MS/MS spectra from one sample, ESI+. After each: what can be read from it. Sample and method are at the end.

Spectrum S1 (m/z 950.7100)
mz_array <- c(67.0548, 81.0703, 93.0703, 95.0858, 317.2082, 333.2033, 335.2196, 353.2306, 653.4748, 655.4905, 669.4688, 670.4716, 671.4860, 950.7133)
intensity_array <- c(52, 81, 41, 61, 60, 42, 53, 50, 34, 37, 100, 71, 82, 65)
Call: Ion C57H98NaO9+, likely [M+Na]+ of C57H98O9; structure open. The selected precursor is its M+1 isotope peak. It comes off at 10.3 min.

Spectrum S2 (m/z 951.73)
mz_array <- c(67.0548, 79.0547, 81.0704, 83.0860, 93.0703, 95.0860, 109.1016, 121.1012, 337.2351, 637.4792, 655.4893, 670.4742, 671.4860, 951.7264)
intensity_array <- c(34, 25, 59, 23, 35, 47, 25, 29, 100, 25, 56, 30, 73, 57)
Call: By mass alone: 95.0860 C7H11+, 93.0703 C7H9+, 81.0704 C6H9+. It comes off at 10.2 min.

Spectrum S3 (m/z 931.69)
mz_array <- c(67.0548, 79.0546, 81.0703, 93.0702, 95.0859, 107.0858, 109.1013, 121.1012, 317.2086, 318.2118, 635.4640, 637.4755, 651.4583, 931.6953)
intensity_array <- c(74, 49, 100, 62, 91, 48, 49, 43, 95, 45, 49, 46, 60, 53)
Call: Ion formula probably C57H94NaO8+. It comes off at 10.3 min.

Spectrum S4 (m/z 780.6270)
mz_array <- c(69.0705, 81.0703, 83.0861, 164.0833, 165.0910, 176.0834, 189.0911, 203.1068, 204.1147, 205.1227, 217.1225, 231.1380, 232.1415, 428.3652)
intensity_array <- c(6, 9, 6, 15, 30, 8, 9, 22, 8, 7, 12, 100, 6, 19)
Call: By mass alone: 83.0861 C6H11+, 81.0703 C6H9+, 69.0705 C5H9+. It comes off at 9.7 min.

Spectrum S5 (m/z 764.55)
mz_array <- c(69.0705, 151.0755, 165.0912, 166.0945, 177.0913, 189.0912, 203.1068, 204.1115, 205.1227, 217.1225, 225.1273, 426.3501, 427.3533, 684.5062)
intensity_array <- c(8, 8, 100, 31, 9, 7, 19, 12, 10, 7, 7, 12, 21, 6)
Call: By mass alone: 69.0705 C5H9+. It comes off at 8.9 min.

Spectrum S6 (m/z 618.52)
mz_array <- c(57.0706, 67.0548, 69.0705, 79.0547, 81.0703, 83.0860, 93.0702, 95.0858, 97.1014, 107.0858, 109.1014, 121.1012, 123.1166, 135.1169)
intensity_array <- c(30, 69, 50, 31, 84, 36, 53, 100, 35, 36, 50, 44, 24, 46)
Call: By mass alone: 95.0858 C7H11+, 81.0703 C6H9+, 67.0548 C5H7+. It comes off at 9.1 min.

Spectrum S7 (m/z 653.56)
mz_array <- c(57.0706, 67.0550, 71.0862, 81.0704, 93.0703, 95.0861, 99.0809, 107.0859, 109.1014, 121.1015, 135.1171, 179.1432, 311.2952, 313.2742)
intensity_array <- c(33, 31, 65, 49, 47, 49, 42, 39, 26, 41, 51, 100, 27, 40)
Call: By mass alone: 95.0861 C7H11+, 81.0704 C6H9+, 71.0862 C5H11+. It comes off at 9.2 min.

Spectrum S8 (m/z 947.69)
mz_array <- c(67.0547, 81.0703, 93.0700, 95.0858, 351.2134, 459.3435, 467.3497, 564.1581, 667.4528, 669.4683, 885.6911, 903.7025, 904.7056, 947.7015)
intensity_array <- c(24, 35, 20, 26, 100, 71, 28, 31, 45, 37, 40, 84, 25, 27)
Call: By mass alone: 95.0858 C7H11+, 81.0703 C6H9+, 67.0547 C5H7+. It comes off at 10.3 min.

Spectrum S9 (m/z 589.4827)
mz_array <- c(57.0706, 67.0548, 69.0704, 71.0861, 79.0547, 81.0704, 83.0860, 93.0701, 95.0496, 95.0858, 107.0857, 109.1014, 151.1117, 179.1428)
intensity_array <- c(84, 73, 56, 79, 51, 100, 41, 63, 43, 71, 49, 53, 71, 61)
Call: By mass alone: 81.0704 C6H9+, 71.0861 C5H11+, 57.0706 C4H9+. It comes off at 9.2 min.

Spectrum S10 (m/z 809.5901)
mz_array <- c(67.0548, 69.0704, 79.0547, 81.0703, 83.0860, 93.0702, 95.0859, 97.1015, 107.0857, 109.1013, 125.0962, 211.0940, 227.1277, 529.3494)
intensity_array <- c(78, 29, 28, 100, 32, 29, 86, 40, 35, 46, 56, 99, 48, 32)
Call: By mass alone: 95.0859 C7H11+, 81.0703 C6H9+, 67.0548 C5H7+. It comes off at 10.3 min.

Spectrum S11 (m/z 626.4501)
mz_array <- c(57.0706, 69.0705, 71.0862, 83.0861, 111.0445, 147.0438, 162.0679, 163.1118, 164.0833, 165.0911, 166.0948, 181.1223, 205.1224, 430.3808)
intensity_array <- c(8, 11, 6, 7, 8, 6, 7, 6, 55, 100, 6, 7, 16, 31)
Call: By mass alone: 111.0445 C6H7O2+, 69.0705 C5H9+, 57.0706 C4H9+. It comes off at 9.1 min.

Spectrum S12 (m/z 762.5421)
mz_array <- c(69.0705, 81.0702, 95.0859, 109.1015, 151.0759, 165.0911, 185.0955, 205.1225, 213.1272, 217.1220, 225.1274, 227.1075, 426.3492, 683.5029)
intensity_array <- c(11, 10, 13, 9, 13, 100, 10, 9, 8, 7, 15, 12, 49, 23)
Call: By mass alone: 95.0859 C7H11+, 81.0702 C6H9+, 69.0705 C5H9+. It comes off at 9.1 min.

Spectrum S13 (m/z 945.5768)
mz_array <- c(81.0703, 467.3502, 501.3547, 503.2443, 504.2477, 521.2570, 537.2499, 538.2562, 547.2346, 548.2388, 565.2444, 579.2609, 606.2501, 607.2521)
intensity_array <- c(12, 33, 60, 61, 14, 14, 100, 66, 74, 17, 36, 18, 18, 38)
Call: By mass alone: 81.0703 C6H9+. It comes off at 9.7 min.

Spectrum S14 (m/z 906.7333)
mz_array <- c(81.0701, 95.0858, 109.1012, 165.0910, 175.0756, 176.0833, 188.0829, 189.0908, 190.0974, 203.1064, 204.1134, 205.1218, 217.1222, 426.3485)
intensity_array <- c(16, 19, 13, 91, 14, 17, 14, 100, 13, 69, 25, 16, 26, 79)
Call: By mass alone: 109.1012 C8H13+, 95.0858 C7H11+, 81.0701 C6H9+. It comes off at 9.7 min.

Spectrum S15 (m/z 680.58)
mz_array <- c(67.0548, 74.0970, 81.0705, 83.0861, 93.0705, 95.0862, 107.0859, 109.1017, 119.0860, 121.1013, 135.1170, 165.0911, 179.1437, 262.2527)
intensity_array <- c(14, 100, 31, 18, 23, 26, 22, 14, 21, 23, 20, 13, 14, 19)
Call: By mass alone: 95.0862 C7H11+, 81.0705 C6H9+, 74.0970 C4H12N+. It comes off at 9.2 min.

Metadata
Organism: Euphorbiaceae
Mass spectrometer: Q-Exactive Plus
Preparation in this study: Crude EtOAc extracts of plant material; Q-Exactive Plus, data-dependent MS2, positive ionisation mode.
Setting: New Caledonia
Method: Q-Exactive Plus, ddMS2, positive mode
Material: plant crude extract
Extract: ethyl acetate
Project: New Caledonian Euphorbiaceae part1
Repository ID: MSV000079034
